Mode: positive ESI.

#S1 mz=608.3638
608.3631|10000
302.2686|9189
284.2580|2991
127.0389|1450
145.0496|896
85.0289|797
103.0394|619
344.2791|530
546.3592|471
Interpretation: Ion formula probably C29H54NO12+. Estimated probability 0.83. tR 291 s.
Fragment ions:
608.3631 = C29H54NO12+ precursor
344.2791 = C19H38NO4+
302.2686 = C17H36NO3+
284.2580 = C17H34NO2+
145.0496 = C6H9O4+
127.0389 = C6H7O3+
103.0394 = C4H7O3+
85.0289 = C4H5O2+

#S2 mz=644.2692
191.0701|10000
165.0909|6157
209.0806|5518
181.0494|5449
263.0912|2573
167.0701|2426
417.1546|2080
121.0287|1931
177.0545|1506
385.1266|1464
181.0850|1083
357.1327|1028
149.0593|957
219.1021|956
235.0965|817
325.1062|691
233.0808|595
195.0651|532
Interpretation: C33H42NO12+; most likely C33H38O12 as [M+NH4]+. No structure assigned. Estimated probability 0.72. tR 291 s.
Fragment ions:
417.1546 = C22H25O8+
385.1266 = C21H21O7+
357.1327 = C20H21O6+
325.1062 = C19H17O5+
263.0912 = C14H15O5+
235.0965 = C13H15O4+
233.0808 = C13H13O4+
219.1021 = C13H15O3+
209.0806 = C11H13O4+
195.0651 = C10H11O4+
191.0701 = C11H11O3+
181.0850 = C10H13O3+
181.0494 = C9H9O4+
177.0545 = C10H9O3+
167.0701 = C9H11O3+
165.0909 = C10H13O2+
149.0593 = C9H9O2+
121.0287 = C7H5O2+

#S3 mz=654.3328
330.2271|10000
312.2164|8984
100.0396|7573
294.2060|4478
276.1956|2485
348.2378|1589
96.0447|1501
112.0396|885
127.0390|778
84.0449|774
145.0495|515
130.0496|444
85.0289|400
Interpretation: Ion formula probably C29H52NO15+. Estimated probability 0.67. tR 292 s.
Fragment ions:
348.2378 = C17H34NO6+
330.2271 = C17H32NO5+
312.2164 = C17H30NO4+
294.2060 = C17H28NO3+
276.1956 = C17H26NO2+
145.0495 = C6H9O4+
130.0496 = C5H8NO3+
127.0390 = C6H7O3+
112.0396 = C5H6NO2+
100.0396 = C4H6NO2+
96.0447 = C5H6NO+
85.0289 = C4H5O2+
84.0449 = C4H6NO+

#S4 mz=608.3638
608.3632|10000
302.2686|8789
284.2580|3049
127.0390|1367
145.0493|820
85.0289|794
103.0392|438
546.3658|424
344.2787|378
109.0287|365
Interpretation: Ion formula probably C29H54NO12+. Estimated probability 0.83. tR 292 s.
Fragment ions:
608.3632 = C29H54NO12+ precursor
546.3658 = C28H52NO9+
344.2787 = C19H38NO4+
302.2686 = C17H36NO3+
284.2580 = C17H34NO2+
145.0493 = C6H9O4+
127.0390 = C6H7O3+
109.0287 = C6H5O2+
103.0392 = C4H7O3+
85.0289 = C4H5O2+

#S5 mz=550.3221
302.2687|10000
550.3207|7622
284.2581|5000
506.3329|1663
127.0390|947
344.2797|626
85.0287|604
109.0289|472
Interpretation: C26H48NO11+; most likely C26H47NO11 as [M+H]+. No structure assigned. Estimated probability 0.86. tR 293 s.
Fragment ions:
550.3207 = C26H48NO11+ precursor
506.3329 = C25H48NO9+
344.2797 = C19H38NO4+
302.2687 = C17H36NO3+
284.2581 = C17H34NO2+
127.0390 = C6H7O3+
109.0289 = C6H5O2+
85.0287 = C4H5O2+

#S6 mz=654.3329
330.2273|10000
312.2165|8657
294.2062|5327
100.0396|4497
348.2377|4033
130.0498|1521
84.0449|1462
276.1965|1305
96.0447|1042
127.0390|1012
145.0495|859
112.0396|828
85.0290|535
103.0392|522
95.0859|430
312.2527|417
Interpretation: Ion formula probably C29H52NO15+. Estimated probability 0.67. tR 293 s.
Fragment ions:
348.2377 = C17H34NO6+
330.2273 = C17H32NO5+
312.2527 = C18H34NO3+
312.2165 = C17H30NO4+
294.2062 = C17H28NO3+
276.1965 = C17H26NO2+
145.0495 = C6H9O4+
130.0498 = C5H8NO3+
127.0390 = C6H7O3+
112.0396 = C5H6NO2+
103.0392 = C4H7O3+
100.0396 = C4H6NO2+
96.0447 = C5H6NO+
95.0859 = C7H11+
85.0290 = C4H5O2+
84.0449 = C4H6NO+

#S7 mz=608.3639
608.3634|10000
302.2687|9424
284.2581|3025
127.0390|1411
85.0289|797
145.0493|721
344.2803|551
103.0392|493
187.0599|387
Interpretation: Ion formula probably C29H54NO12+. Estimated probability 0.83. tR 294 s.
Fragment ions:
608.3634 = C29H54NO12+ precursor
344.2803 = C19H38NO4+
302.2687 = C17H36NO3+
284.2581 = C17H34NO2+
187.0599 = C8H11O5+
145.0493 = C6H9O4+
127.0390 = C6H7O3+
103.0392 = C4H7O3+
85.0289 = C4H5O2+

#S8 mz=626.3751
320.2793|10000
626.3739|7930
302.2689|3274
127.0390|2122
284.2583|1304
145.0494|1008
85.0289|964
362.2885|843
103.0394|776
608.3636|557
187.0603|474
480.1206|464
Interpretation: C29H56NO13+; most likely C29H55NO13 as [M+H]+. No structure assigned. Estimated probability 0.78. tR 294 s.
Fragment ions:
626.3739 = C29H56NO13+ precursor
608.3636 = C29H54NO12+
320.2793 = C17H38NO4+
302.2689 = C17H36NO3+
284.2583 = C17H34NO2+
187.0603 = C8H11O5+
145.0494 = C6H9O4+
127.0390 = C6H7O3+
103.0394 = C4H7O3+
85.0289 = C4H5O2+

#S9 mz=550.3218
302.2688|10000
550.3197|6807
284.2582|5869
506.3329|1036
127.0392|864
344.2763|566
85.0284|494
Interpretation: C26H48NO11+; most likely C26H47NO11 as [M+H]+. No structure assigned. Estimated probability 0.86. tR 294 s.
Fragment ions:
550.3197 = C26H48NO11+ precursor
506.3329 = C25H48NO9+
302.2688 = C17H36NO3+
284.2582 = C17H34NO2+
127.0392 = C6H7O3+
85.0284 = C4H5O2+

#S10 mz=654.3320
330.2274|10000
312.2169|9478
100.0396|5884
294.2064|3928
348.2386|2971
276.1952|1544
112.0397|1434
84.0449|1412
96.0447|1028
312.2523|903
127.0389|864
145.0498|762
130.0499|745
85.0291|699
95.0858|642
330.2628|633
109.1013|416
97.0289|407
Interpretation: Ion formula probably C29H52NO15+. Estimated probability 0.67. tR 295 s.
Fragment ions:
348.2386 = C17H34NO6+
330.2628 = C18H36NO4+
330.2274 = C17H32NO5+
312.2523 = C18H34NO3+
312.2169 = C17H30NO4+
294.2064 = C17H28NO3+
276.1952 = C17H26NO2+
145.0498 = C6H9O4+
130.0499 = C5H8NO3+
127.0389 = C6H7O3+
112.0397 = C5H6NO2+
109.1013 = C8H13+
100.0396 = C4H6NO2+
97.0289 = C5H5O2+
96.0447 = C5H6NO+
95.0858 = C7H11+
85.0291 = C4H5O2+
84.0449 = C4H6NO+

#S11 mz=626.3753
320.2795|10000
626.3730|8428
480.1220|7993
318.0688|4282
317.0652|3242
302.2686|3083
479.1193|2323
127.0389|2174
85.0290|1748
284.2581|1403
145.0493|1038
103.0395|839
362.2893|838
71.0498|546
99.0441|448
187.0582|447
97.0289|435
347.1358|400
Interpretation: C29H56NO13+; most likely C29H55NO13 as [M+H]+. No structure assigned. This scan alone may not settle the call. Estimated probability 0.73. tR 295 s.
Fragment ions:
626.3730 = C29H56NO13+ precursor
362.2893 = C19H40NO5+
320.2795 = C17H38NO4+
317.0652 = C16H13O7+
302.2686 = C17H36NO3+
284.2581 = C17H34NO2+
145.0493 = C6H9O4+
127.0389 = C6H7O3+
103.0395 = C4H7O3+
99.0441 = C5H7O2+
97.0289 = C5H5O2+
85.0290 = C4H5O2+
71.0498 = C4H7O+

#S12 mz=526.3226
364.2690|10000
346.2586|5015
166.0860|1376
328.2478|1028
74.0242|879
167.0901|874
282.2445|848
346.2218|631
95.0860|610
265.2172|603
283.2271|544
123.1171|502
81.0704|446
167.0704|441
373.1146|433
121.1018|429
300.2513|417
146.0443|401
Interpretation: C24H48NO11+; most likely C24H47NO11 as [M+H]+. No structure assigned. Likely class: Fatty Acyls. Estimated probability 0.90. tR 295 s.
Fragment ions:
364.2690 = C18H38NO6+
346.2586 = C18H36NO5+
346.2218 = C17H32NO6+
328.2478 = C18H34NO4+
283.2271 = C17H31O3+
265.2172 = C17H29O2+
167.0704 = C9H11O3+
166.0860 = C9H12NO2+
146.0443 = C5H8NO4+
123.1171 = C9H15+
121.1018 = C9H13+
95.0860 = C7H11+
81.0704 = C6H9+
74.0242 = C2H4NO2+

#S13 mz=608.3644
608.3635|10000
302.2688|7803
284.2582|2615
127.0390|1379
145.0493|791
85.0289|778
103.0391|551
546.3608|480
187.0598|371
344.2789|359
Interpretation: Ion formula probably C29H54NO12+. Estimated probability 0.83. tR 295 s.
Fragment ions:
608.3635 = C29H54NO12+ precursor
344.2789 = C19H38NO4+
302.2688 = C17H36NO3+
284.2582 = C17H34NO2+
187.0598 = C8H11O5+
145.0493 = C6H9O4+
127.0390 = C6H7O3+
103.0391 = C4H7O3+
85.0289 = C4H5O2+

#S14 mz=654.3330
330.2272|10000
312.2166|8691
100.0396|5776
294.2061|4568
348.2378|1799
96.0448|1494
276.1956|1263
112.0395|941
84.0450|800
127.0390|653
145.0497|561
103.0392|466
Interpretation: Ion formula probably C29H52NO15+. Estimated probability 0.67. tR 296 s.
Fragment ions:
348.2378 = C17H34NO6+
330.2272 = C17H32NO5+
312.2166 = C17H30NO4+
294.2061 = C17H28NO3+
276.1956 = C17H26NO2+
145.0497 = C6H9O4+
127.0390 = C6H7O3+
112.0395 = C5H6NO2+
103.0392 = C4H7O3+
100.0396 = C4H6NO2+
96.0448 = C5H6NO+
84.0450 = C4H6NO+

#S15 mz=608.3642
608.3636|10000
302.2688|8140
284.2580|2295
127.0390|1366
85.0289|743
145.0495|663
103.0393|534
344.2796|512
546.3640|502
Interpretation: Ion formula probably C29H54NO12+. Estimated probability 0.83. tR 296 s.
Fragment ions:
608.3636 = C29H54NO12+ precursor
546.3640 = C28H52NO9+
344.2796 = C19H38NO4+
302.2688 = C17H36NO3+
284.2580 = C17H34NO2+
145.0495 = C6H9O4+
127.0390 = C6H7O3+
103.0393 = C4H7O3+
85.0289 = C4H5O2+

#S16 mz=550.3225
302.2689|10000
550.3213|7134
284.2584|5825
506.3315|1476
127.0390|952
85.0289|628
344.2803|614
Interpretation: C26H48NO11+; most likely C26H47NO11 as [M+H]+. No structure assigned. Estimated probability 0.86. tR 296 s.
Fragment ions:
550.3213 = C26H48NO11+ precursor
506.3315 = C25H48NO9+
344.2803 = C19H38NO4+
302.2689 = C17H36NO3+
284.2584 = C17H34NO2+
127.0390 = C6H7O3+
85.0289 = C4H5O2+

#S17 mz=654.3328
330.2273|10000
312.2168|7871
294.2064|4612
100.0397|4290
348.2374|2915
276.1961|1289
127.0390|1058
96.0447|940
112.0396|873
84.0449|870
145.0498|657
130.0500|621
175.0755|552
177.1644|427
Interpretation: Ion formula probably C29H52NO15+. Estimated probability 0.67. tR 297 s.
Fragment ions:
348.2374 = C17H34NO6+
330.2273 = C17H32NO5+
312.2168 = C17H30NO4+
294.2064 = C17H28NO3+
276.1961 = C17H26NO2+
177.1644 = C13H21+
175.0755 = C11H11O2+
145.0498 = C6H9O4+
130.0500 = C5H8NO3+
127.0390 = C6H7O3+
112.0396 = C5H6NO2+
100.0397 = C4H6NO2+
96.0447 = C5H6NO+
84.0449 = C4H6NO+

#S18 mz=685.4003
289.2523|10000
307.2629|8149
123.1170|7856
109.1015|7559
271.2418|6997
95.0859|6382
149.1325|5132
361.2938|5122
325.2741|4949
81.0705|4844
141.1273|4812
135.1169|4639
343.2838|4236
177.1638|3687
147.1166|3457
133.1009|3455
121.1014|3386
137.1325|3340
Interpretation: Ion formula probably C32H61O15+. Estimated probability 0.81. tR 297 s.
Fragment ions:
361.2938 = C20H41O5+
343.2838 = C20H39O4+
325.2741 = C20H37O3+
307.2629 = C20H35O2+
289.2523 = C20H33O+
271.2418 = C20H31+
177.1638 = C13H21+
149.1325 = C11H17+
147.1166 = C11H15+
141.1273 = C9H17O+
137.1325 = C10H17+
135.1169 = C10H15+
133.1009 = C10H13+
123.1170 = C9H15+
121.1014 = C9H13+
109.1015 = C8H13+
95.0859 = C7H11+
81.0705 = C6H9+

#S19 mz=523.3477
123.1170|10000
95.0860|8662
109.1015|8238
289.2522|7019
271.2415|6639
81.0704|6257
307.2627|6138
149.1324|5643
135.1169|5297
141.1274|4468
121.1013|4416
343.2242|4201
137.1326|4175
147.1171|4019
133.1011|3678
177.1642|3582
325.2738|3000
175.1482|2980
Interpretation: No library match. Formula candidates: C27H47N4O6+ 0.08. Low-mass fragments fit 149.1324 C11H17+, 147.1171 C11H15+, 141.1274 C9H17O+, 137.1326 C10H17+, 135.1169 C10H15+, 133.1011 C10H13+, 123.1170 C9H15+, 121.1013 C9H13+, 109.1015 C8H13+, 95.0860 C7H11+, 81.0704 C6H9+. tR 297 s.

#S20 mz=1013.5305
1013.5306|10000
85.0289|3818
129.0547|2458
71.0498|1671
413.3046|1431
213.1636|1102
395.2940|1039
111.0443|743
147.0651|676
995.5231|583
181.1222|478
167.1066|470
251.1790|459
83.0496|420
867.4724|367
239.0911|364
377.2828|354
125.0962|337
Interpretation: Tentatively CC1CCC2(OC1)OC1CC3C4CC=C5CC(OC6OC(CO)C(O)C(O)C6OC6OC(C)C(OC7OC(C)C(OC8OC(C)C(O)C(O)C8O)C(O)C7O)C(O)C6O)CCC5(C)C4CCC3(C)C1(O)C2C or a related isomer (C51H82O21, [M+H-H2O]+). Likely class: Steroids and steroid derivatives. Estimated probability 0.52. tR 298 s.
Fragment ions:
1013.5306 = C51H81O20+ precursor
995.5231 = C51H79O19+
867.4724 = C45H71O16+
413.3046 = C27H41O3+
395.2940 = C27H39O2+
377.2828 = C27H37O+
251.1790 = C19H23+
239.0911 = C12H15O5+
213.1636 = C16H21+
181.1222 = C11H17O2+
167.1066 = C10H15O2+
147.0651 = C6H11O4+
129.0547 = C6H9O3+
125.0962 = C8H13O+
111.0443 = C6H7O2+
85.0289 = C4H5O2+
83.0496 = C5H7O+
71.0498 = C4H7O+

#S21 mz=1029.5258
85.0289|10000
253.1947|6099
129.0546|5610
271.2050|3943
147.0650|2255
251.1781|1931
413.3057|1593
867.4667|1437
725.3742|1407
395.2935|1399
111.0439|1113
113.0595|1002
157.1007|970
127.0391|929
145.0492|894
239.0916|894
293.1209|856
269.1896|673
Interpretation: Tentatively CC1COC2(CC1O)OC1CC3C4CC=C5CC(OC6OC(CO)C(OC7OC(C)C(OC8OC(CO)C(O)C(O)C8O)C(O)C7O)C(O)C6OC6OC(C)C(O)C(O)C6O)CCC5(C)C4CCC3(C)C1C2C or a related isomer (C51H82O22, [M+H-H2O]+). Likely class: Steroids and steroid derivatives. Estimated probability 0.51. tR 301 s.
Fragment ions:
725.3742 = C37H57O14+
413.3057 = C27H41O3+
395.2935 = C27H39O2+
271.2050 = C19H27O+
269.1896 = C19H25O+
253.1947 = C19H25+
239.0916 = C12H15O5+
157.1007 = C12H13+
147.0650 = C6H11O4+
145.0492 = C6H9O4+
129.0546 = C6H9O3+
127.0391 = C6H7O3+
113.0595 = C6H9O2+
111.0439 = C6H7O2+
85.0289 = C4H5O2+

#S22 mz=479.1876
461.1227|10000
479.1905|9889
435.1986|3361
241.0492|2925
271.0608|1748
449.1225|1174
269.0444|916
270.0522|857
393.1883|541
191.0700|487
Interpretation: The ion is C22H32NaO10+. This scan alone may not settle the call. tR 302 s.

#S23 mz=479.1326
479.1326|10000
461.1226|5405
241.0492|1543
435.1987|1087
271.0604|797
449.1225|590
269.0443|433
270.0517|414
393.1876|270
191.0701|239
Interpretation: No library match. Formula candidates: C26H23O9+ 0.82; C24H24NaO9+ 0.09. Under C26H23O9+: main product ions: 461.1226 C26H21O8+, 449.1225 C25H21O8+, 271.0604 C15H11O5+, 269.0443 C15H9O5+, 241.0492 C14H9O4+, 191.0701 C11H11O3+. Precursor loses H2O to 461.1226, CH2O to 449.1225. tR 302 s.

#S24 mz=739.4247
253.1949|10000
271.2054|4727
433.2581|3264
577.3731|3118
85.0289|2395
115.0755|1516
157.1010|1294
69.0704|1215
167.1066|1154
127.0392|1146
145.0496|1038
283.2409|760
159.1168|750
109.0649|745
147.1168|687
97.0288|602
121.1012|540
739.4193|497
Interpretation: Tentatively CC(CCC1(O)OC2CC3C4CC=C5CC(OC6OC(CO)C(O)C(O)C6O)CCC5(C)C4CCC3(C)C2C1C)COC1OC(CO)C(O)C(O)C1O or a related isomer (C39H64O14, [M+H-H2O]+). Likely class: Steroids and steroid derivatives. Estimated probability 0.51. tR 303 s.
Ranked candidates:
0.13 CC(CCC1(O)OC2CC3C4CC=C5CC(OC6OC(CO)C(O)C(O)C6O)CCC5(C)C4CCC3(C)C2C1C)COC1OC(CO)C(O)C(O)C1O as [M+H-H2O]+
0.13 Funkioside C, CC1CCC2(OC1)OC1CC3C4CC=C5CC(OC6OC(CO)C(OC7OC(CO)C(O)C(O)C7O)C(O)C6O)CCC5(C)C4CCC3(C)C1C2C as [M+H]+
0.07 Melongoside F, CC1CCC2(OC1)OC1CC3C4CC=C5CC(OC6OC(CO)C(O)C(O)C6OC6OC(CO)C(O)C(O)C6O)CCC5(C)C4CCC3(C)C1C2C as [M+H]+
0.04 CC1CCC2(OC1)OC1CC3C4CC=C5CC(OC6OC(CO)C(O)C(OC7OC(CO)C(O)C(O)C7O)C6O)CCC5(C)C4CCC3(C)C1C2C as [M+H]+
0.63 something else
Fragment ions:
739.4193 = C39H63O13+ precursor
577.3731 = C33H53O8+
433.2581 = C25H37O6+
283.2409 = C21H31+
271.2054 = C19H27O+
253.1949 = C19H25+
167.1066 = C10H15O2+
159.1168 = C12H15+
157.1010 = C12H13+
147.1168 = C11H15+
145.0496 = C6H9O4+
127.0392 = C6H7O3+
121.1012 = C9H13+
115.0755 = C6H11O2+
109.0649 = C7H9O+
97.0288 = C5H5O2+
85.0289 = C4H5O2+
69.0704 = C5H9+

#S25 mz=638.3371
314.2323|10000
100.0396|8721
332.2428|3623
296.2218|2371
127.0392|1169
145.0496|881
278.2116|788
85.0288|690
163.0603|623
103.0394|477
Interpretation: Ion formula probably C29H52NO14+. Estimated probability 0.68. tR 304 s.
Fragment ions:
332.2428 = C17H34NO5+
314.2323 = C17H32NO4+
296.2218 = C17H30NO3+
278.2116 = C17H28NO2+
163.0603 = C6H11O5+
145.0496 = C6H9O4+
127.0392 = C6H7O3+
103.0394 = C4H7O3+
100.0396 = C4H6NO2+
85.0288 = C4H5O2+

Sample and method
Source: Arisaema triphyllum
MS platform: Orbitrap Fusion
Run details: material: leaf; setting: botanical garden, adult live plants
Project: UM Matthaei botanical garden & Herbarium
